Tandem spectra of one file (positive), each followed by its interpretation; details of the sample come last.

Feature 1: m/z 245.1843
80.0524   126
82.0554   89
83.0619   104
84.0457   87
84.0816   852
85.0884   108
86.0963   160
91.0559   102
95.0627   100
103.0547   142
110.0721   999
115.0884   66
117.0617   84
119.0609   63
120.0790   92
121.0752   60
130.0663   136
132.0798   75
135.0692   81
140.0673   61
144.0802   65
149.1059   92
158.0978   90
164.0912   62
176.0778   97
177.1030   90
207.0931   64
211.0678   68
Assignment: Ion formula probably C12H25N2O3+. RT = 3.1 min.
Assigned peaks: 84.0816 C5H10N+; 86.0963 C5H12N+; 103.0547 C8H7+; 119.0609 C7H7N2+; 121.0752 C7H9N2+; 132.0798 C9H10N+

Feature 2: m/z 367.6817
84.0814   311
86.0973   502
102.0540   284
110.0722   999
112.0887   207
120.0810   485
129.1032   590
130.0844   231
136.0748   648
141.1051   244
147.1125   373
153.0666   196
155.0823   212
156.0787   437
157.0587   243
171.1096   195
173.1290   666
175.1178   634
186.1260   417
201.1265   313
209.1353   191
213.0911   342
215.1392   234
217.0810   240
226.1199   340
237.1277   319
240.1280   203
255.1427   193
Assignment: By mass alone: 147.1125 C6H15N2O2+, 120.0810 C8H10N+, 84.0814 C5H10N+. Possible markers: 120.0810 (phenylalanine immonium), 84.0814 (lysine or pipecolate immonium). No formula scored well. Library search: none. RT = 3.2 min

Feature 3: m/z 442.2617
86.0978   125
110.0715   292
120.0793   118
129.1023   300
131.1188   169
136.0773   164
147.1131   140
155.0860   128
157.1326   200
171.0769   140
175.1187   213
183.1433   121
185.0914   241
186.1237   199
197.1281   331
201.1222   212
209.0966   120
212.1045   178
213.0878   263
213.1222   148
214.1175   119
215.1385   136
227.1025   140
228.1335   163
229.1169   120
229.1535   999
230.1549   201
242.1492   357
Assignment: Likely formula C20H35N5O6 ([M+H]+, ion C20H36N5O6+). This scan alone may not settle the call. RT = 3.2 min.
Assigned peaks: 110.0715 C5H8N3+; 129.1023 C6H13N2O+; 131.1188 C6H15N2O+; 147.1131 C6H15N2O2+; 155.0860 C12H11+; 157.1326 C8H17N2O+; 171.0769 C7H11N2O3+; 175.1187 C6H15N4O2+; 185.0914 C8H13N2O3+; 186.1237 C8H16N3O2+; 197.1281 C10H17N2O2+; 209.0966 C15H13O+; 212.1045 C11H16O4+•; 213.0878 C9H13N2O4+; 213.1222 C8H15N5O2+•; 215.1385 C10H19N2O3+; 227.1025 C10H15N2O4+; 228.1335 C10H18N3O3+; 229.1169 C8H15N5O3+•; 242.1492 C11H20N3O3+
Chance of each structure for C20H35N5O6 [M+H]+: CCC(C)C(NC(=O)C1CCCN1C(=O)C(NC(=O)C(N)CC(N)=O)C(C)C)C(=O)O (in silico) (0.08); CC(C)CC(NC(=O)C1CCCN1C(=O)C(NC(=O)C(N)CC(N)=O)C(C)C)C(=O)O (in silico) (0.05); not listed (0.87)

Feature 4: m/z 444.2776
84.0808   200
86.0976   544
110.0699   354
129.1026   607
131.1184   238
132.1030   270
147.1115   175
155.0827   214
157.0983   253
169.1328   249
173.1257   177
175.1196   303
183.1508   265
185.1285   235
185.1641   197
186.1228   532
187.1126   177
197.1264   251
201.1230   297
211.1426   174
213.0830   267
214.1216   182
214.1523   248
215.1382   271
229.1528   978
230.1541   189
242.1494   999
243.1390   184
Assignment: By mass alone: 131.1184 C6H15N2O+, 129.1026 C6H13N2O+, 84.0808 C5H10N+. Possible markers: 84.0808 (lysine or pipecolate immonium). No formula scored well. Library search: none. RT = 3.2 min

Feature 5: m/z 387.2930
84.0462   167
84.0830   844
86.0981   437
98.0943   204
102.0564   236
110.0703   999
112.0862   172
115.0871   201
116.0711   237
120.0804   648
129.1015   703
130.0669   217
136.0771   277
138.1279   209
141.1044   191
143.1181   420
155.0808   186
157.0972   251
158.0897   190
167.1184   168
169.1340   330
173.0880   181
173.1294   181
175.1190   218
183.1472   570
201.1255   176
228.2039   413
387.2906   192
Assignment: By mass alone: 169.1340 C9H17N2O+, 167.1184 C9H15N2O+, 157.0972 C7H13N2O2+, 143.1181 C7H15N2O+, 138.1279 C9H16N+, 120.0804 C8H10N+, 116.0711 C5H10NO2+, 115.0871 C5H11N2O+, 112.0862 C5H10N3+. Possible markers: 120.0804 (phenylalanine immonium). No formula scored well. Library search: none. RT = 3.2 min

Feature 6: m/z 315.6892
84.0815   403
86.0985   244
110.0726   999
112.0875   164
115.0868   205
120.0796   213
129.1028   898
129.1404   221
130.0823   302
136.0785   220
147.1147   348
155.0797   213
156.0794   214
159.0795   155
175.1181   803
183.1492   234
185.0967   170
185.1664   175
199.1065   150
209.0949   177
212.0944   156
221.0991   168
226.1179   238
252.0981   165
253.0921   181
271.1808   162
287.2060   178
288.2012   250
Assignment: By mass alone: 115.0868 C5H11N2O+, 84.0815 C5H10N+. Possible markers: 84.0815 (lysine or pipecolate immonium). No formula scored well. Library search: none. RT = 3.1 min

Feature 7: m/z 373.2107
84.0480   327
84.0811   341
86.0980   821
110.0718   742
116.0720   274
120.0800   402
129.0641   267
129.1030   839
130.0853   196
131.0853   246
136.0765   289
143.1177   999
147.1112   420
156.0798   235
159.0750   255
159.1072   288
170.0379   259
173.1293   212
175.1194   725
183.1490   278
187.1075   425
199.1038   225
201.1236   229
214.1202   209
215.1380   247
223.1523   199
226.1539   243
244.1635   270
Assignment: By mass alone: 131.0853 C10H11+, 129.1030 C6H13N2O+, 120.0800 C8H10N+, 84.0811 C5H10N+. Possible markers: 120.0800 (phenylalanine immonium), 84.0811 (lysine or pipecolate immonium). No formula scored well. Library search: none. RT = 3.1 min

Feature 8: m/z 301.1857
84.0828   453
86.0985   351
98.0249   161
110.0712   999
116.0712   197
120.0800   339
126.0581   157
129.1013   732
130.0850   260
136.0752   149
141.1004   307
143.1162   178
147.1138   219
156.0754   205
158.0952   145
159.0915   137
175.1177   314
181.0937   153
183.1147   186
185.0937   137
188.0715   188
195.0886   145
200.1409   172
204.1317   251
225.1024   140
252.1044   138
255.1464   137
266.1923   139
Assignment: Mass differences fit C2H6O to 255.1464. By mass alone: 120.0800 C8H10N+, 116.0712 C5H10NO2+, 110.0712 C5H8N3+. Possible markers: 120.0800 (phenylalanine immonium), 110.0712 (histidine immonium). No formula scored well. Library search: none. RT = 3.2 min

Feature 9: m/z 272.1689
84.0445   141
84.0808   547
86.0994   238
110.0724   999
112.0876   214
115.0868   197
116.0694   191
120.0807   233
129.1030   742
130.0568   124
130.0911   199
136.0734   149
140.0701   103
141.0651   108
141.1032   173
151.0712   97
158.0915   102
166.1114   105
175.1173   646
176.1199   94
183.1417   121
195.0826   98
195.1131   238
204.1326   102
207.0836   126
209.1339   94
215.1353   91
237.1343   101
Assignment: Mass differences fit H2O + NH3 to 237.1343. By mass alone: 129.1030 C6H13N2O+, 115.0868 C5H11N2O+, 84.0808 C5H10N+, 84.0445 C4H6NO+. Possible markers: 84.0808 (lysine or pipecolate immonium). No formula scored well. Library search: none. RT = 3.2 min

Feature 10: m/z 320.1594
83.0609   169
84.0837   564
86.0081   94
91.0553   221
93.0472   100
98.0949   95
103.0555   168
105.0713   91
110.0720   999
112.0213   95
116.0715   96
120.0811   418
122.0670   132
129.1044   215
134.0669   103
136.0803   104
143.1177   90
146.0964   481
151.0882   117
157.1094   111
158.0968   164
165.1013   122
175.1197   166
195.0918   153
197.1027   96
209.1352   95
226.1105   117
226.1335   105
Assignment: By mass alone: 158.0968 C11H12N+, 146.0964 C10H12N+, 120.0811 C8H10N+, 83.0609 C4H7N2+. Possible markers: 120.0811 (phenylalanine immonium). No formula scored well. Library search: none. RT = 3.1 min

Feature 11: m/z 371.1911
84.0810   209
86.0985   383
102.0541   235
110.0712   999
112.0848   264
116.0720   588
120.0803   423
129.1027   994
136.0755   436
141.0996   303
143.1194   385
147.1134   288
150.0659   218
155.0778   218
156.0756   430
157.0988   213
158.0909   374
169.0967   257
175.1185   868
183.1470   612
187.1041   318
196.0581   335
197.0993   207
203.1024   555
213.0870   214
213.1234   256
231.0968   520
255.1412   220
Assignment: By mass alone: 129.1027 C6H13N2O+, 120.0803 C8H10N+, 110.0712 C5H8N3+, 102.0541 C4H8NO2+, 84.0810 C5H10N+. Possible markers: 120.0803 (phenylalanine immonium), 110.0712 (histidine immonium), 84.0810 (lysine or pipecolate immonium). No formula scored well. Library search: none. RT = 3.1 min

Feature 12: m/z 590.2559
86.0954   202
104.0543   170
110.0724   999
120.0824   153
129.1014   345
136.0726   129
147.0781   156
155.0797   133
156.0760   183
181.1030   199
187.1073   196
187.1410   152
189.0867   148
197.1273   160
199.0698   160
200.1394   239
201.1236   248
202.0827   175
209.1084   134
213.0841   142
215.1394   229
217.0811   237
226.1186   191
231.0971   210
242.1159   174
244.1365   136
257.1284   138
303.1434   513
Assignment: Likely formula C26H35N7O9 ([M+H]+, ion C26H36N7O9+). This scan alone may not settle the call. RT = 3.1 min.
Assigned peaks: 129.1014 C6H13N2O+; 136.0726 C3H10N3O3+; 155.0797 C5H9N5O+•; 156.0760 C6H10N3O2+; 187.1073 C8H15N2O3+; 189.0867 C7H13N2O4+; 197.1273 C8H15N5O+•; 199.0698 C6H9N5O3+•; 200.1394 C9H18N3O2+; 201.1236 C9H17N2O3+; 209.1084 C14H13N2+; 215.1394 C10H19N2O3+; 217.0811 C8H13N2O5+; 226.1186 C10H16N3O3+; 231.0971 C9H15N2O5+; 257.1284 C15H17N2O2+; 303.1434 C14H23O7+
Chance of each structure for C26H35N7O9 [M+H]+: CC(NC(=O)C(CO)NC(=O)C(N)CCC(=O)O)C(=O)NC(Cc1cnc[nH]1)C(=O)NC(Cc1ccccc1)C(=O)O (in silico) (0.17); not listed (0.83)

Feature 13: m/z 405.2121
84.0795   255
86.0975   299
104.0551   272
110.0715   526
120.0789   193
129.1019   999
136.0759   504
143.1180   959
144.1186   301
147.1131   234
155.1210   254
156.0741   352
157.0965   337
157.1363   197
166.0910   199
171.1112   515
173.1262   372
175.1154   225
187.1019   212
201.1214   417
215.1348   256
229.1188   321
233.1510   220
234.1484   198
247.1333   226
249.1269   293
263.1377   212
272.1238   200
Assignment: Ion formula probably C20H29N4O5+. RT = 3.2 min.
Assigned peaks: 110.0715 C5H8N3+; 129.1019 C6H13N2O+; 136.0759 C8H10NO+; 143.1180 C7H15N2O+; 147.1131 C6H15N2O2+; 157.0965 C7H13N2O2+; 229.1188 C10H17N2O4+; 234.1484 C14H20NO2+; 247.1333 C15H19O3+; 249.1269 C18H17O+; 263.1377 C14H19N2O3+; 272.1238 C11H18N3O5+

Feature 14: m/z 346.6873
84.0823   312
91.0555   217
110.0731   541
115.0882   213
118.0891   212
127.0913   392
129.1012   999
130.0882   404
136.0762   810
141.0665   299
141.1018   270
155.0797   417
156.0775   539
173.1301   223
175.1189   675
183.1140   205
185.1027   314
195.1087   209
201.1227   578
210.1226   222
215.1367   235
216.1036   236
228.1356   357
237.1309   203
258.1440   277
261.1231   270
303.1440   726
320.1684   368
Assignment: By mass alone: 136.0762 C8H10NO+. Possible markers: 136.0762 (tyrosine immonium). No formula scored well. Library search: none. RT = 3.1 min

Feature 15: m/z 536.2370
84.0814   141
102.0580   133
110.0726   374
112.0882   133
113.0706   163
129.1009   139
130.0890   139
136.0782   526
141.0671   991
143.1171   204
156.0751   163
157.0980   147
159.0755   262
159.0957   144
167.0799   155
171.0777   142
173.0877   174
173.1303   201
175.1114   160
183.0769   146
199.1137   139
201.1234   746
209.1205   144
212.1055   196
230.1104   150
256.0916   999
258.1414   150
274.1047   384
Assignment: By mass alone: 113.0706 C5H9N2O+, 84.0814 C5H10N+. No formula scored well. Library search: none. RT = 3.1 min

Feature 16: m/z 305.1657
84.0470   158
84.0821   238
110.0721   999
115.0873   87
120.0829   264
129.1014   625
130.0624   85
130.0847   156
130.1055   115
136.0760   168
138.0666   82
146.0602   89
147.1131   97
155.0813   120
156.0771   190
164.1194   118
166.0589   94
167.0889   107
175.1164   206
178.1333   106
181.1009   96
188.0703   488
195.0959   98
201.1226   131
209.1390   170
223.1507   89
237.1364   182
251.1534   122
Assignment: By mass alone: 147.1131 C6H15N2O2+, 115.0873 C5H11N2O+. No formula scored well. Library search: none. RT = 3.2 min

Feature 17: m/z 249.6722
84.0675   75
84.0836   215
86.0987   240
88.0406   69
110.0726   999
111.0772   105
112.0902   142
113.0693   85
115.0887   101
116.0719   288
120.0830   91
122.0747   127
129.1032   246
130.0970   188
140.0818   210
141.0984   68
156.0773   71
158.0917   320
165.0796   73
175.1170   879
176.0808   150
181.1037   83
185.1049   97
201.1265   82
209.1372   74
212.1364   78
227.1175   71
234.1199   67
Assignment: No formula scored well. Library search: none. RT = 3.1 min

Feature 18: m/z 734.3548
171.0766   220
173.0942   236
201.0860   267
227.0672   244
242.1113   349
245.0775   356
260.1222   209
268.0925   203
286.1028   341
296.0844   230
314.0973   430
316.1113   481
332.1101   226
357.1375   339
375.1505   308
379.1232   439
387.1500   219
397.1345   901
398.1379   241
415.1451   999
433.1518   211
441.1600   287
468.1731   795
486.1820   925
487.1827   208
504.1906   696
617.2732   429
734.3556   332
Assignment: By mass alone: 171.0766 C7H11N2O3+. No formula scored well. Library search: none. RT = 3.2 min

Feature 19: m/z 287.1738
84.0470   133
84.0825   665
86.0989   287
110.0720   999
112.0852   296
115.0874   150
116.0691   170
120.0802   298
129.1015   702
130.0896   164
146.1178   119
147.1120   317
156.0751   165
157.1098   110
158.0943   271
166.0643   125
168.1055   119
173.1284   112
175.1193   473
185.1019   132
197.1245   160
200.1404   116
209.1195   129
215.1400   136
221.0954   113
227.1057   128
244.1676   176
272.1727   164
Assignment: Ion formula probably C17H23N2O2+. Much of the strong signal is not assigned to this ion. RT = 3.1 min

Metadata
Source: Mus musculus
Acquired on: maXis 4G
Study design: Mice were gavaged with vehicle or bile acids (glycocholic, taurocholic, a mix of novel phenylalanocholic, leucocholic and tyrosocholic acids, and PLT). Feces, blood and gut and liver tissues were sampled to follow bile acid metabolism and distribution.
This injection: extract: methanol-water (7:3); treatment: vehicle; material: jejunum
Study: Bile acids gavage experiment
Tags: bile acids, mice
Repository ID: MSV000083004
